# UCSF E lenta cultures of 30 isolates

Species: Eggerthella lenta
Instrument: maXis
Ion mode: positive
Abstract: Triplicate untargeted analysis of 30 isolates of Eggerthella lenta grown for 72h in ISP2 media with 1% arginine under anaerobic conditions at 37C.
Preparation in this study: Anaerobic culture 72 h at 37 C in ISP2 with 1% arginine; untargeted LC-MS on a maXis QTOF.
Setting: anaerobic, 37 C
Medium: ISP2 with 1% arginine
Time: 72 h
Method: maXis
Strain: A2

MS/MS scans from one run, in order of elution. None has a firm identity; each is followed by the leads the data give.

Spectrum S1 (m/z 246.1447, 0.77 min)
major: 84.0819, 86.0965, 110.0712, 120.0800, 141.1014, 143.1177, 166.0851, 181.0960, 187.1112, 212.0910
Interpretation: Tentative composition C10H20N3O4+. Likely class: Carboxylic acids and derivatives. (p = 0.83).
Chance of each structure for C10H19N3O4 [M+H]+: Asparaginyl-Isoleucine, CCC(C)C(NC(=O)C(N)CC(N)=O)C(=O)O, p=0.14 | none of these, p=0.86
Peak formulas, by exact mass: 84.0819 = C5H10N+ | 86.0965 = C5H12N+ | 110.0712 = C5H8N3+ | 120.0800 = C8H10N+ | 143.1177 = C7H15N2O+

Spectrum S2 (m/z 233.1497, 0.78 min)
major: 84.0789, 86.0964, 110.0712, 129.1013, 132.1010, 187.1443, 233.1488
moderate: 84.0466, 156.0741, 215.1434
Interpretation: The ion is C10H21N2O4+. A better scan would help confirm this.

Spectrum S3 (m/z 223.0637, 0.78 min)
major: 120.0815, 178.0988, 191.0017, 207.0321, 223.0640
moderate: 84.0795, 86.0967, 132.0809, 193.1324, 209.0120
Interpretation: By mass alone: 132.0809 C9H10N+, 120.0815 C8H10N+. Possible markers: 120.0815 (phenylalanine immonium).
